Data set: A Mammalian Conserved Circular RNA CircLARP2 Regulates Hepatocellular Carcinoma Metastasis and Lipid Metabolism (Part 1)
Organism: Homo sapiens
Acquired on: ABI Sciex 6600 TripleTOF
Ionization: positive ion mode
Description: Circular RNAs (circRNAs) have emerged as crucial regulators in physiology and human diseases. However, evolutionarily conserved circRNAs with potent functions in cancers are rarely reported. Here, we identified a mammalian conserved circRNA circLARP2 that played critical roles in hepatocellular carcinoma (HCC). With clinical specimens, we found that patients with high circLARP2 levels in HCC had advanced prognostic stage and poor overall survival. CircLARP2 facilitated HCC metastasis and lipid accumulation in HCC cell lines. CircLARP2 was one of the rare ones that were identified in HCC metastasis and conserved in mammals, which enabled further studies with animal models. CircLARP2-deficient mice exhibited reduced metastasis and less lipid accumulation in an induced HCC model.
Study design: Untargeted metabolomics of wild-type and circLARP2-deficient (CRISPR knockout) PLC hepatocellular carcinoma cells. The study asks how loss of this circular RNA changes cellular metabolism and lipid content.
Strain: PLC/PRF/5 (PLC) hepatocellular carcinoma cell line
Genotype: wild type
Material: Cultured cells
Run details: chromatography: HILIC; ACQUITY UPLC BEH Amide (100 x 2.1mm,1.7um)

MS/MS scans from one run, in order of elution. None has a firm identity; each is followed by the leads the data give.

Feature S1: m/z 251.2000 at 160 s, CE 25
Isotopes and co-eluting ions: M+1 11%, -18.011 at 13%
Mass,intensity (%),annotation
80.9481,5,
81.0702,9,C6H9+
93.0702,7,C7H9+
95.0496,4,C6H7O+
95.0857,12,C7H11+
97.0650,7,C6H9O+
99.0805,5,C6H11O+
107.0856,9,C8H11+
109.1012,6,C8H13+
113.0960,6,C7H13O+
119.0855,7,C9H11+
121.1011,14,C9H13+
123.1168,5,C9H15+
127.1117,7,C8H15O+
131.0856,5,C10H11+
133.1010,9,C10H13+
135.0801,9,C9H11O+
135.1167,8,C10H15+
141.1268,5,C9H17O+
147.1167,5,C11H15+
149.0960,6,C10H13O+
149.1323,5,C11H17+
159.1170,5,
191.1788,5,C14H23+ (loss of C2H4O2)
215.1789,22,C16H23+ (loss of 2 H2O)
228.9646,44,
233.1893,25,C16H25O+ (loss of H2O)
251.2003,100,C16H27O2+ (precursor)
Result: The ion is C16H27O2+. Confidence 1.00.

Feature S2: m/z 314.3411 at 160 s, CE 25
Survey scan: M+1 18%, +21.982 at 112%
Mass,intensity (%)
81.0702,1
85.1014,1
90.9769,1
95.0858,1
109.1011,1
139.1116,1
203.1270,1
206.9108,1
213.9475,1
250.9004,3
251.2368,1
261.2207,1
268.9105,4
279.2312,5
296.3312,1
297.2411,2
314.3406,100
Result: Tentative composition C20H44NO+. This spectrum alone may not be enough to confirm it.

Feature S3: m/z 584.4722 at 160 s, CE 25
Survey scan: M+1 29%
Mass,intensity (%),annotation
80.9482,5,
83.0856,4,
85.1016,13,C6H13+
87.0446,4,
89.0600,100,C4H9O2+
90.9772,9,
97.1016,5,C7H13+
104.1073,3,
111.1167,6,C8H15+
117.0910,6,C6H13O2+
133.0857,80,C6H13O3+
177.1116,33,C8H17O4+
220.9337,4,
221.1381,6,C10H21O5+
283.1736,4,
285.2786,6,C18H37O2+
288.9216,8,
327.2029,4,
329.3041,5,
371.2266,16,C16H35O9+
431.2289,4,
458.1600,4,
465.2380,5,
488.1983,6,
516.1875,4,
527.2054,10,
567.4459,16,C30H63O9+ (loss of NH3)
584.4714,4,C30H66NO9+ (precursor)
Result: [M+NH4]+ of C30H62O9; a weak lead is CCCCCCCCCCCCCCOCCOCCOCCOCCOCCOCCOCCOCCO or something close to it. Likely class: Organooxygen compounds. Confidence 0.63.
Chance of each structure for C30H62O9 [M+NH4]+: 0.63 CCCCCCCCCCCCCCOCCOCCOCCOCCOCCOCCOCCOCCO; 0.37 none of these

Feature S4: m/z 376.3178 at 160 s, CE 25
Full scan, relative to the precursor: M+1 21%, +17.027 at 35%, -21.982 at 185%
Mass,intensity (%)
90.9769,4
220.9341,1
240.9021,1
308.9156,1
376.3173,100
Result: The ion is C22H43NNaO2+. This ion alone may not settle the call.

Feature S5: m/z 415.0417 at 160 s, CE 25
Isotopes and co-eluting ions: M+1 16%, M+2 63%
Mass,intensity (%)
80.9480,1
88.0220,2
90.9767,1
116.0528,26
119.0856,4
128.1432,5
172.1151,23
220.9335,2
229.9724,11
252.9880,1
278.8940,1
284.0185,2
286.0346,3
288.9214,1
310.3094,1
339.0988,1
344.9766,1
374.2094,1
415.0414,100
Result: Small ions: 128.1432 C8H18N+, 119.0856 C9H11+.

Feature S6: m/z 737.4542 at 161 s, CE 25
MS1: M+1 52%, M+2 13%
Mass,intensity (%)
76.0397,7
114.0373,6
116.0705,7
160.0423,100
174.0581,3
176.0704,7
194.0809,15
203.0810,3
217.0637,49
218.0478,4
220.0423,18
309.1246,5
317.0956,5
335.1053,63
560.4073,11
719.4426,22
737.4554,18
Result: Small ions: 116.0705 C5H10NO2+, 76.0397 C2H6NO2+. Candidate ion formulas, none certain: C43H65N2O6S+ (91% of fragment height).

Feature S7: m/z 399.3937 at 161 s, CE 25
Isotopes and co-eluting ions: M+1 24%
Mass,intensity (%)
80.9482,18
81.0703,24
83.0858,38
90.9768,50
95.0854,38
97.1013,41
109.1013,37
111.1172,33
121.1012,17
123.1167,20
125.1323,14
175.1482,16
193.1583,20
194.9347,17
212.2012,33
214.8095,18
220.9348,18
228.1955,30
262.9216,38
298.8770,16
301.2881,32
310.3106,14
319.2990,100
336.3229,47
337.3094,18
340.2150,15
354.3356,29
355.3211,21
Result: Small ions: 125.1323 C9H17+, 123.1167 C9H15+, 121.1012 C9H13+, 111.1172 C8H15+, 109.1013 C8H13+, 97.1013 C7H13+, 95.0854 C7H11+, 83.0858 C6H11+, 81.0703 C6H9+.

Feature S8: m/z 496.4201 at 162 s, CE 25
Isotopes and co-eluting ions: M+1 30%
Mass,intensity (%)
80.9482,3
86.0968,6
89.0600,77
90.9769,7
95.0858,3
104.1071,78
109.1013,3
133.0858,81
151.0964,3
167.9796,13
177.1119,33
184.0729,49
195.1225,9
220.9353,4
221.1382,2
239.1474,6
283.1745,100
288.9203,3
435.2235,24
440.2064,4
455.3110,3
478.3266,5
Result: Small ions: 133.0858 C6H13O3+, 104.1071 C5H14NO+, 89.0600 C4H9O2+, 86.0968 C5H12N+.

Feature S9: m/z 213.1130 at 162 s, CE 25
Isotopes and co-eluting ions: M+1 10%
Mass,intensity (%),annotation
79.0545,1,
81.0701,1,
82.9452,2,
83.0855,1,
85.0652,2,
88.0760,10,
93.0701,1,
95.0856,2,
107.0855,1,
111.0802,1,
131.0823,1,
135.1165,1,
149.0951,1,
149.1320,1,
153.0903,2,
167.1062,1,
177.0905,5,
177.1270,2,
178.1666,1,
195.1008,2,
195.1374,3,
196.0863,13,C12H10N3+ (loss of NH3)
197.0943,41,C12H11N3+•
213.1126,100,C12H13N4+ (precursor)
Result: Ion C12H13N4+, likely [M+H]+ of C12H12N4; structure open. Confidence 0.86.
Chance of each structure for C12H12N4 [M+H]+: 0.13 carbazole-3,6,9-triamine, Nc1ccc2c(c1)c1cc(N)ccc1n2N; 0.10 carbazole-2,7,9-triamine, Nc1ccc2c3ccc(N)cc3n(N)c2c1; 0.05 5,10-dihydrophenazine-2,8-diamine, Nc1ccc2c(c1)Nc1cc(N)ccc1N2; 0.05 biphenylene-2,3,6,7-tetramine, Nc1cc2c(cc1N)-c1cc(N)c(N)cc1-2; 0.67 none of these

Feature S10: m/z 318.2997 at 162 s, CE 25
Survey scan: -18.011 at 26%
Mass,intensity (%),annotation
80.9480,1,
81.0702,1,C6H9+
83.0492,1,C5H7O+
85.0649,1,C5H9O+
88.0758,1,C4H10NO+
90.9772,1,
99.0441,1,C5H7O2+
109.0643,1,C7H9O+
109.1010,1,C8H13+
111.0798,1,C7H11O+
120.0029,2,
120.9868,1,
127.0755,1,C7H11O2+
133.1009,4,C10H13+
137.0958,1,C9H13O+
147.0797,1,
149.0956,1,
155.1067,2,C9H15O2+
234.9234,1,
252.9343,1,
253.8991,1,
254.8908,1,
255.1728,1,
256.2628,13,C16H34NO+ (loss of C2H6O2)
268.9123,1,
272.9038,1,
300.2890,2,C18H38NO2+ (loss of H2O)
318.2997,100,C18H40NO3+ (precursor)
Result: Ion C18H40NO3+, likely [M+H]+ of C18H39NO3; structure open. Confidence 0.80.

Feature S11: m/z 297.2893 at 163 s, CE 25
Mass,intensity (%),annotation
80.9483,2,
214.9171,2,
232.9276,10,
250.9382,6,
256.2627,100,C16H34NO+ (loss of C2H3N)
279.2310,7,
Result: Tentative composition C18H37N2O+. Confidence 0.72. The spectrum may be mixed.

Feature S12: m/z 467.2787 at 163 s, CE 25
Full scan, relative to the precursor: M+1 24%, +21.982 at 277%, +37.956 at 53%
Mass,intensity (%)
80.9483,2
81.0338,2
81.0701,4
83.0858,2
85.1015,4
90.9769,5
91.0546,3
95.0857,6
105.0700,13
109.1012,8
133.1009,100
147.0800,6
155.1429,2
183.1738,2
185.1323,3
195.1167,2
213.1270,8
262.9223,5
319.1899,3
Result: Candidate ion formulas, none certain: C29H39O5+ (79% of fragment height). If C29H39O5+: assigned ions: 213.1270 C15H17O+, 147.0800 C10H11O+, 133.1009 C10H13+, 109.1012 C8H13+, 105.0700 C8H9+, 95.0857 C7H11+.

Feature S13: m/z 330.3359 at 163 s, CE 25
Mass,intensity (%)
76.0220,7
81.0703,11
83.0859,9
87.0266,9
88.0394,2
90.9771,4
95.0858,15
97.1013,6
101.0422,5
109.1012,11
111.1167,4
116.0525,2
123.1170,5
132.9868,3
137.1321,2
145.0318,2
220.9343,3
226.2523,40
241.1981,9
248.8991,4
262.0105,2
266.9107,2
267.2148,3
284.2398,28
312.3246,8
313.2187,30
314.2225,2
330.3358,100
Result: Tentative composition C20H44NO2+. The spectrum may be mixed.

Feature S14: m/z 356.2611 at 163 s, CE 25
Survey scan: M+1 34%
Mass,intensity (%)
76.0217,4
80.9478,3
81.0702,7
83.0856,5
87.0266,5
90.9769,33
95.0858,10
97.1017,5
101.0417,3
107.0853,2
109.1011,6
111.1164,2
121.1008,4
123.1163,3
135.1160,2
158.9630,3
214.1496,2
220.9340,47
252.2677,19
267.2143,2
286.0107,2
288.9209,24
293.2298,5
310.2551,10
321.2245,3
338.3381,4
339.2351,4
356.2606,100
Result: Small ions: 121.1008 C9H13+, 109.1011 C8H13+, 97.1017 C7H13+, 95.0858 C7H11+, 83.0856 C6H11+, 81.0702 C6H9+.

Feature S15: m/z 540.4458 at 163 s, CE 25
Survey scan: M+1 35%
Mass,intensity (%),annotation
80.9483,4,
85.1014,11,C6H13+
87.0441,3,
89.0600,100,
90.9768,8,
97.0784,2,
97.1015,6,C7H13+
111.1169,3,
117.0910,4,C6H13O2+
133.0856,90,
177.1115,34,
213.9941,8,
214.0155,4,
220.9364,3,
221.1382,6,
239.1479,3,
256.9047,3,
283.1749,6,C12H27O7+
285.2779,9,
324.8914,20,
327.2009,31,C14H31O8+
336.8527,3,
344.2434,3,
379.3062,3,
446.0672,3,
513.2207,8,
523.4205,20,C28H59O8+ (loss of NH3)
540.4423,6,C28H62NO8+ (precursor)
Result: [M+NH4]+ of C28H58O8; a weak lead is CCCCCCCCCCCCCCOCCOCCOCCOCCOCCOCCOCCO or something close to it. Likely class: Organooxygen compounds. Confidence 0.57.
Chance of each structure for C28H58O8 [M+NH4]+: 0.57 CCCCCCCCCCCCCCOCCOCCOCCOCCOCCOCCOCCO; 0.43 none of these

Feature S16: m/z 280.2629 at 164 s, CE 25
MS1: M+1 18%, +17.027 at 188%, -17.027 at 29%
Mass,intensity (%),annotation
81.0702,13,C6H9+
82.9452,22,
83.0857,10,C6H11+
90.9769,15,
95.0857,12,C7H11+
97.1013,8,C7H13+
109.1012,14,C8H13+
114.0914,5,C6H12NO+
121.1013,8,C9H13+
123.1165,9,C9H15+
133.1011,5,C10H13+
135.1165,7,C10H15+
137.1326,6,C10H17+
147.1166,7,C11H15+
149.0231,7,
149.1320,7,C11H17+
150.0263,6,
151.1474,6,C11H19+
161.1321,7,
163.1473,6,C12H19+
165.1630,6,C12H21+
175.1480,5,
179.1786,7,C13H23+
216.9499,9,
234.9612,10,
245.2258,34,C18H29+ (loss of H2O + NH3)
263.2361,45,C18H31O+ (loss of NH3)
280.2633,100,C18H34NO+ (precursor)
Result: A weak lead: FA 18:2 amide, C18H33NO, [M+H]+. Confidence 0.56.

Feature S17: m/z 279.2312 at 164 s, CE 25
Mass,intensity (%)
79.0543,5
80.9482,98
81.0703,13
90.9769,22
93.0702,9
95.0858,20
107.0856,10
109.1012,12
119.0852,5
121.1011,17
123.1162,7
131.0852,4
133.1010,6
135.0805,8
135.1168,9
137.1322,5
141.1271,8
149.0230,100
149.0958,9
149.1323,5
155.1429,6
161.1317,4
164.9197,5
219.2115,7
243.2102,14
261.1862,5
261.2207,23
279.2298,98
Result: Small ions: 155.1429 C10H19O+, 149.0958 C10H13O+, 141.1271 C9H17O+, 135.1168 C10H15+, 135.0805 C9H11O+, 133.1010 C10H13+, 121.1011 C9H13+, 119.0852 C9H11+, 109.1012 C8H13+, 107.0856 C8H11+, 95.0858 C7H11+, 93.0702 C7H9+, 81.0703 C6H9+. The spectrum may be mixed.

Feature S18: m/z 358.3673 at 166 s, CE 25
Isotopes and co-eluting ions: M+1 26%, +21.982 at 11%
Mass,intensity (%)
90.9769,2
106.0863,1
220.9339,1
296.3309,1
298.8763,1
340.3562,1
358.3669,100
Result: Tentative composition C22H48NO2+.

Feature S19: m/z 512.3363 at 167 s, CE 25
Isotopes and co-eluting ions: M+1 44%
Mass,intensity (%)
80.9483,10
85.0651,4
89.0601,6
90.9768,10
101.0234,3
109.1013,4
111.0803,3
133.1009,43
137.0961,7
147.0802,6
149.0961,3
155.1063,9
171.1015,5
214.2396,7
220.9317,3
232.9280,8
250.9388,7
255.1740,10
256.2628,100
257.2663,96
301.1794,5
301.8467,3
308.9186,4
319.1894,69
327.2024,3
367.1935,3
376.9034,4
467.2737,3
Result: Small ions: 171.1015 C9H15O3+, 155.1063 C9H15O2+, 147.0802 C10H11O+, 137.0961 C9H13O+, 133.1009 C10H13+, 89.0601 C4H9O2+.
